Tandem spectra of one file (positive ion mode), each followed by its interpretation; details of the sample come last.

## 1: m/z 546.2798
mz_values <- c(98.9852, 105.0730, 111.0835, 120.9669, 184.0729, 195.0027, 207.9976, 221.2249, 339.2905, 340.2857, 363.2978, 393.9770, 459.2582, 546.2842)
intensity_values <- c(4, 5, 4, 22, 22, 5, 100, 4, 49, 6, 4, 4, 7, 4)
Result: C24H46NNaO9P+; most likely C24H46NO9P as [M+Na]+. No structure assigned. Estimated probability 0.91. RT = 5.9 min.
Peak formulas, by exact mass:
  546.2842 C24H46NNaO9P+ (precursor)
  340.2857 C20H38NO3+
  339.2905 C21H39O3+
  195.0027 C3H9NaO6P+
  184.0729 C9H12O4+•

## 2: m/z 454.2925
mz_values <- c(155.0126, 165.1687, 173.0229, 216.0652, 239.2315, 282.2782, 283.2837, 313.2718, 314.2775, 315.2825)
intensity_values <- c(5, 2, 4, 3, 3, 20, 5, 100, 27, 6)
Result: The ion is C21H45NO7P+. A better scan would help confirm this. RT = 6.0 min

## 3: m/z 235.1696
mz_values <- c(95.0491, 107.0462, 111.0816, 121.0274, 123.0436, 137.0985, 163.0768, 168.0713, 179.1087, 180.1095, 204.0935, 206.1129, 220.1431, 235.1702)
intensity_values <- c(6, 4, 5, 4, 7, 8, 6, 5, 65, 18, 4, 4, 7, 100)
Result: The ion is C15H23O2+. A better scan would help confirm this. RT = 6.1 min

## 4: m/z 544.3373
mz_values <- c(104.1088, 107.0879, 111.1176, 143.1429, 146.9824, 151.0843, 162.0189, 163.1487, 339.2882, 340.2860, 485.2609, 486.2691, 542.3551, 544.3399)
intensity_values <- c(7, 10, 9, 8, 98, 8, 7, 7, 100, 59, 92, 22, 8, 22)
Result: C26H52NNaO7P+; most likely C26H52NO7P as [M+Na]+. No structure assigned. Estimated probability 0.92. RT = 6.1 min.
Peak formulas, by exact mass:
  544.3399 C26H52NNaO7P+ (precursor)
  340.2860 C20H38NO3+
  339.2882 C19H40NaO3+
  163.1487 C12H19+
  146.9824 C2H5NaO4P+
  143.1429 C9H19O+
  111.1176 C8H15+

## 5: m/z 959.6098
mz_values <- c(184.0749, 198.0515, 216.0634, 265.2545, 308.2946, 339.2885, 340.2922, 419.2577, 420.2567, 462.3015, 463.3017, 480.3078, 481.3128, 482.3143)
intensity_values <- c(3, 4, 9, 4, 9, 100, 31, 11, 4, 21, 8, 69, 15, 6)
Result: The ion is C46H93N2O14P2+. RT = 6.1 min

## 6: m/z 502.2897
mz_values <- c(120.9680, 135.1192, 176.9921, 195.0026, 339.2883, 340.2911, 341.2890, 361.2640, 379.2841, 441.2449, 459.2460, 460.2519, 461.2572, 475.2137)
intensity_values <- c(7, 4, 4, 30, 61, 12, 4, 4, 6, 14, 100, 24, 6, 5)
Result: The ion is C23H46NNaO7P+. A better scan would help confirm this. RT = 6.1 min

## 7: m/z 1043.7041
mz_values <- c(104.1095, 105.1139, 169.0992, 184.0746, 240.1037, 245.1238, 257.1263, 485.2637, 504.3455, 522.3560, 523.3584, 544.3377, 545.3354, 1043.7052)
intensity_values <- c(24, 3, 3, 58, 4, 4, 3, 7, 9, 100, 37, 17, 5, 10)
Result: The ion is C52H105N2O14P2+. Some main peaks are unassigned, so the spectrum may be mixed. RT = 6.2 min

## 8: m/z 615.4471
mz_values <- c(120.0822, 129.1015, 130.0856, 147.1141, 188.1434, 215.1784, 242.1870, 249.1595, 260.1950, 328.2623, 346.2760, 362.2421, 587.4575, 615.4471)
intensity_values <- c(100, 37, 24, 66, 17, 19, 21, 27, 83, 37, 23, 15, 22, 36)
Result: Best ion formula, uncertain: C35H59N4O5+. Estimated probability 0.69. RT = 6.2 min.
Peak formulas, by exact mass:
  615.4471 C35H59N4O5+ (precursor)
  587.4575 C34H59N4O4+ (CO lost)
  346.2760 C22H36NO2+
  249.1595 C14H21N2O2+
  242.1870 C12H24N3O2+
  188.1434 C13H18N+
  147.1141 C6H15N2O2+

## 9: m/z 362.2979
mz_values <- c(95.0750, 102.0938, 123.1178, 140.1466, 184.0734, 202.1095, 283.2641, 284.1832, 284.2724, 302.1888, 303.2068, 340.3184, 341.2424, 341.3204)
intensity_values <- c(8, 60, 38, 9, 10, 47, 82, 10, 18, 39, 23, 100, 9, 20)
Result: Fragments with one fitting formula: 123.1178 C9H15+. Formula: undetermined. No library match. RT = 6.3 min

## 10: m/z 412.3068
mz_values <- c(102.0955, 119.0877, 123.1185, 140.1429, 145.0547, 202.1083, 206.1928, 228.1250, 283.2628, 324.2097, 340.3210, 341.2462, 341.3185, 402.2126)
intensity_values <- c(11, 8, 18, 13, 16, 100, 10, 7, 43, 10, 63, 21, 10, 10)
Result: Formula candidates: C23H42NO5+ (38% of fragment height). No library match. RT = 6.4 min

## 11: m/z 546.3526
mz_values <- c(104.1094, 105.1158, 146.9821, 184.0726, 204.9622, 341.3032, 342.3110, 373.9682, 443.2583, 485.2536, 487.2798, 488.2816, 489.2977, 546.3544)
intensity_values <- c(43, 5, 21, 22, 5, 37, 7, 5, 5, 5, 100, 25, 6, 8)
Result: The ion is C26H54NNaO7P+. Another ion of the same compound would help confirm this. RT = 6.6 min

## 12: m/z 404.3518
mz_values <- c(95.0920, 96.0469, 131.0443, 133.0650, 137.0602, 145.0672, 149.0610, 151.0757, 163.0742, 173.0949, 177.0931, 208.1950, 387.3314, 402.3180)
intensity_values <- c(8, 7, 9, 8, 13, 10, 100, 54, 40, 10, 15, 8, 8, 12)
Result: The ion is C26H46NO2+. A better scan would help confirm this. Estimated probability 0.94. RT = 6.6 min.
Peak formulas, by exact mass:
  151.0757 C9H11O2+
  149.0610 C9H9O2+
  137.0602 C8H9O2+
  133.0650 C9H9O+

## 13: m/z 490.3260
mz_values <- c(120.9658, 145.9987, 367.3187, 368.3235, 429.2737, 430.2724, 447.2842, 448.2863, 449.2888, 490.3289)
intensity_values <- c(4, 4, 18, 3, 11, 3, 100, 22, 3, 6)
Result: Likely the lipid LPE O-18:0 (C23H50NO6P, [M+Na]+). Estimated probability 0.82. RT = 6.7 min.
Peak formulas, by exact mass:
  490.3289 C23H50NNaO6P+ (precursor)
  447.2842 C21H45NaO6P+ (C2H5N lost)
  429.2737 C21H43NaO5P+ (C2H7NO lost)
  367.3187 C21H44NaO3+

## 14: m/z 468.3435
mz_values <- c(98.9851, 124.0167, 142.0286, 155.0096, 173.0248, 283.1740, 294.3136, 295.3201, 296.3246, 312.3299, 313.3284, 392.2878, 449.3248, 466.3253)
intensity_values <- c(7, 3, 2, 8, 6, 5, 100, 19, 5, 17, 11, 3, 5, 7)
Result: The ion is C23H51NO6P+. A better scan would help confirm this. RT = 6.7 min

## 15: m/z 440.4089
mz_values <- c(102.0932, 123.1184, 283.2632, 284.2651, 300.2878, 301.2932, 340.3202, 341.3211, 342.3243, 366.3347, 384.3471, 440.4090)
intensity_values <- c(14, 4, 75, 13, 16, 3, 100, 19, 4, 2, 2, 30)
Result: The ion is C27H54NO3+. A better scan would help confirm this. RT = 6.7 min

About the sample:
Sample origin: Trachymyrmex septentrionalis
Instrument: maXis
Method: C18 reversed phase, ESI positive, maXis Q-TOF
Material: ants
Extract: dichloromethane:methanol 2:1
Project: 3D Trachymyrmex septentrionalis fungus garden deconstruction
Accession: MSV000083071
